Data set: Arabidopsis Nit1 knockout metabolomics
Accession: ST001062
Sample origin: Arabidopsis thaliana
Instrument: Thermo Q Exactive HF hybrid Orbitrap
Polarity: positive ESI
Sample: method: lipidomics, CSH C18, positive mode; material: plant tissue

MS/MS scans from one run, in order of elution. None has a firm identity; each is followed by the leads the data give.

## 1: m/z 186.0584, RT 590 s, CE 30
93.057 10 C6H7N+•
106.065 62 C7H8N+
168.048 21 C8H10NOS+
186.058 999 C8H12NO2S+ precursor
Call: Ion formula probably C8H12NO2S+. The call may need more than this one scan. Confidence 0.80.

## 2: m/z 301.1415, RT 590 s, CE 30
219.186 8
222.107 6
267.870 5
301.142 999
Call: Composition C16H22NaO4+; not identified further. A better scan would help confirm this.

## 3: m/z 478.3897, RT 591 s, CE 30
88.112 999 C5H14N+
Call: Ion formula probably C29H52NO4+. Class: Steroids and steroid derivatives. Confidence 0.88.

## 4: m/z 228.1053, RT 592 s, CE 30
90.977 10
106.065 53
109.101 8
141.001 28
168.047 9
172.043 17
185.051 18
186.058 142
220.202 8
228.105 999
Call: Losses from the precursor: C3H6 to 186.058, C4H8 to 172.043. Formula candidates: C11H18NO2S+ (score 0.78, explains 67%). Top candidate: [M+H]+ of C11H17NO2S. If C11H18NO2S+: main product ions: 186.058 C8H12NO2S+, 172.043 C7H10NO2S+, 168.047 C8H10NOS+, 141.001 C6H5O2S+, 109.101 C8H13+, 106.065 C7H8N+.

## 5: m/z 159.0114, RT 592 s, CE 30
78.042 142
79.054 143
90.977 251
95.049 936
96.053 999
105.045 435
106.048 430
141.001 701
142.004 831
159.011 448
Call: Composition C6H7O3S+; not identified further. Some main peaks are unassigned, so the spectrum may be mixed. The spectrum may be mixed.

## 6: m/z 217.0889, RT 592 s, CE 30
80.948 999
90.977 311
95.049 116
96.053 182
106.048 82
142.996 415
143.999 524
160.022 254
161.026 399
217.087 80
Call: Losses from the precursor: C4H8 to 161.026. Low-mass fragments fit 95.049 C6H7O+. The spectrum may be mixed.

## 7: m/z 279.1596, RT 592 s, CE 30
149.024 999 C8H5O3+
205.087 25
Call: [M+H]+ of C16H22O4; a weak lead is Dibutyl phthalate, CCCCOC(=O)c1ccccc1C(=O)OCCCC or something close to it. Confidence 0.61.
Ranked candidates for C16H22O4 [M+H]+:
Dibutyl phthalate, CCCCOC(=O)c1ccccc1C(=O)OCCCC, p=0.48
Diisobutyl phthalate, CC(C)COC(=O)c1ccccc1C(=O)OCC(C)C, p=0.07
Octyl hydrogen phthalate, CCCCCCCCOC(=O)c1ccccc1C(=O)O, p=0.05
none of these, p=0.40

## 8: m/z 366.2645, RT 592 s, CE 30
88.076 44 C4H10NO+
88.112 999 C5H14N+
214.852 49
Call: Ion formula probably C21H36NO4+. Confidence 0.74.

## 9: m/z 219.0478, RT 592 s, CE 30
77.039 127 C6H5+
82.945 836
90.977 237
95.049 497 C6H7O+
105.045 250
141.001 999 C6H5O2S+
219.048 960 C12H11O2S+ precursor
Call: Likely Diphenylsulfone, O=S(=O)(c1ccccc1)c1ccccc1 or a close isomer (C12H10O2S, [M+H]+). Class: Benzene and substituted derivatives. Confidence 0.82.
Ranked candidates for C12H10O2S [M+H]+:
Diphenylsulfone, O=S(=O)(c1ccccc1)c1ccccc1, p=0.45
none of these, p=0.55

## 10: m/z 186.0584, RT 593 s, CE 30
93.058 11 C6H7N+•
106.065 61 C7H8N+
168.048 20 C8H10NOS+
186.058 999 C8H12NO2S+ precursor
Call: Ion formula probably C8H12NO2S+. The call may need more than this one scan. Confidence 0.82.

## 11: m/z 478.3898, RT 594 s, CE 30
88.112 999 C5H14N+
Call: Ion formula probably C29H52NO4+. Confidence 0.74.

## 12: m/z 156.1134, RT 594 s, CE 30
84.081 137 C5H10N+
111.092 999 C6H11N2+
112.076 52 C6H10NO+
156.113 162 C7H14N3O+ precursor
Call: C7H14N3O+; most likely C7H13N3O as [M+H]+. No structure assigned. Class: Carboxylic acids and derivatives. Confidence 0.71.

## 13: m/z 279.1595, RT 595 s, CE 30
149.024 999 C8H5O3+
205.086 21
Call: [M+H]+ of C16H22O4; a weak lead is Dibutyl phthalate, CCCCOC(=O)c1ccccc1C(=O)OCCCC or something close to it. Class: Benzene and substituted derivatives. Confidence 0.61.
Ranked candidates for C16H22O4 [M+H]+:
Dibutyl phthalate, CCCCOC(=O)c1ccccc1C(=O)OCCCC, p=0.47
Diisobutyl phthalate, CC(C)COC(=O)c1ccccc1C(=O)OCC(C)C, p=0.07
Octyl hydrogen phthalate, CCCCCCCCOC(=O)c1ccccc1C(=O)O, p=0.05
MEHP, CCCCC(CC)COC(=O)c1ccccc1C(=O)O, p=0.04
none of these, p=0.37

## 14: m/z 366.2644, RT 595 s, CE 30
88.076 42 C4H10NO+
88.112 999 C5H14N+
304.219 38
Call: Ion formula probably C21H36NO4+. Confidence 0.76.

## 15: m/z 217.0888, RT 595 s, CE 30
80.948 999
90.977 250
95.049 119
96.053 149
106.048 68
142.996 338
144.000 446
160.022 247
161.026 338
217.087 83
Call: Losses from the precursor: C4H8 to 161.026. Low-mass fragments fit 95.049 C6H7O+.
